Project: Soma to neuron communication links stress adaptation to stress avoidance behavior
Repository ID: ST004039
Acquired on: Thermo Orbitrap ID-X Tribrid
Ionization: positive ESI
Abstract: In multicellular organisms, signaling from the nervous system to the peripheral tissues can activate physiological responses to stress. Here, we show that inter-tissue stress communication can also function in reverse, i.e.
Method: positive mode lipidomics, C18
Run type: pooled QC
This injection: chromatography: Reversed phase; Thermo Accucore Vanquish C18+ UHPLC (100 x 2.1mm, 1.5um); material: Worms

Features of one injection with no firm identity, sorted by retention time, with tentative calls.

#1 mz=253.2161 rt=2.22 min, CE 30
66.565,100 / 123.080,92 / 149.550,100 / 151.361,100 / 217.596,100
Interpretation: Ion formula C16H29O2+; adduct and structure open. A better scan would help confirm this. Some main peaks are unassigned, so the spectrum may be mixed. The spectrum may be mixed.

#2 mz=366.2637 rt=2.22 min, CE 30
52.084,6 / 88.112,100 <C5H14N+> / 111.385,7 / 200.323,6 / 280.034,6
Interpretation: Best ion formula, uncertain: C21H36NO4+. A better scan would help confirm this.

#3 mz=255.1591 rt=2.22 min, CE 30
111.044,100 <C6H7O2+> / 123.081,51 <C8H11O+> / 159.116,71 <C12H15+ loss of C2H8O4> / 173.133,45 / 191.180,47
Interpretation: Ion formula C14H23O4+; adduct and structure open. A better scan would help confirm this. The spectrum may be mixed.

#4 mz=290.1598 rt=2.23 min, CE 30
60.044,42 <C2H6NO+> / 93.942,16 / 125.956,21 / 127.075,26 <C7H11O2+> / 139.111,18 <C9H15O+>
167.106,21 <C10H15O2+> / 169.086,100 <C9H13O3+> / 185.117,26 <C10H17O3+> / 227.131,21 / 271.283,40
Interpretation: Best ion formula, uncertain: C13H24NO6+.

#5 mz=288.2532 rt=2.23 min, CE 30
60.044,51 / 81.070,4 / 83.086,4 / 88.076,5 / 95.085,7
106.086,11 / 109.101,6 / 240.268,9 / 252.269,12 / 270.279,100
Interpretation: Ion formula C16H34NO3+; adduct and structure open. Some main peaks are unassigned, so the spectrum may be mixed. The spectrum may be mixed.

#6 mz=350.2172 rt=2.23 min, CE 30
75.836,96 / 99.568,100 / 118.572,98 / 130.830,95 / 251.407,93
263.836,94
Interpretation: Ion formula C16H32NO7+; adduct and structure open. A better scan would help confirm this. Some main peaks are unassigned, so the spectrum may be mixed.

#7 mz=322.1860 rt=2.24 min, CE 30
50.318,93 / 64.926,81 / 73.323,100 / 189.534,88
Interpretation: Best ion formula, uncertain: C14H28NO7+. This ion alone may not settle the call. Some main peaks are unassigned, so the spectrum may be mixed.

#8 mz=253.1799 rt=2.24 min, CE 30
65.858,75 / 83.524,79 / 95.085,93 <C7H11+> / 109.101,100 <C8H13+> / 111.080,99 <C7H11O+>
Interpretation: Ion formula C15H25O3+; adduct and structure open.
Chance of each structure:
- C=CC1(C)CCC(C2(C)CCC(C(C)(C)O)OO2)O1 as [M+H-H2O]+ (5%)
- CC=CCC(C)C(OC(C)=O)C1C(=O)CCC1C as [M+H]+ (5%)
- none of these (90%)

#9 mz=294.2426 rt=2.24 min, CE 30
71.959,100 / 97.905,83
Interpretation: Best ion formula, uncertain: C18H32NO2+. A better scan would help confirm this. Some main peaks are unassigned, so the spectrum may be mixed.

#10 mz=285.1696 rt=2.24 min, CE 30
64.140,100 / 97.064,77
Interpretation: Best ion formula, uncertain: C15H25O5+. A better scan would help confirm this. Some main peaks are unassigned, so the spectrum may be mixed. The spectrum may be mixed.

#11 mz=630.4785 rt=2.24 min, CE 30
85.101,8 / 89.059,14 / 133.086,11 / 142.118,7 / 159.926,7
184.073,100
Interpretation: Fragments with one fitting formula: 133.086 C6H13O3+, 89.059 C4H9O2+, 85.101 C6H13+.

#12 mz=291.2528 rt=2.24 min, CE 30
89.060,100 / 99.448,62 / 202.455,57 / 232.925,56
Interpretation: Ion formula C16H35O4+; adduct and structure open. A better scan would help confirm this. Some main peaks are unassigned, so the spectrum may be mixed.

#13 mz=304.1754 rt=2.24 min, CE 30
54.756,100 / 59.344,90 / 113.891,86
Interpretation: Ion formula C14H26NO6+; adduct and structure open. A better scan would help confirm this. Some main peaks are unassigned, so the spectrum may be mixed.

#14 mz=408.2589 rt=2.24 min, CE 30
97.065,88 <C6H9O+> / 101.060,100 <C5H9O2+> / 115.075,57 <C6H11O2+> / 121.981,49 / 137.947,51
265.910,49 / 276.884,49
Interpretation: Best ion formula, uncertain: C19H38NO8+. A better scan would help confirm this. The spectrum may be mixed.

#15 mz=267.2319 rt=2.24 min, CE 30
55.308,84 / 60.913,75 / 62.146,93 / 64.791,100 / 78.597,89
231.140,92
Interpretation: Best ion formula, uncertain: C17H31O2+. A better scan would help confirm this. Some main peaks are unassigned, so the spectrum may be mixed. The spectrum may be mixed.
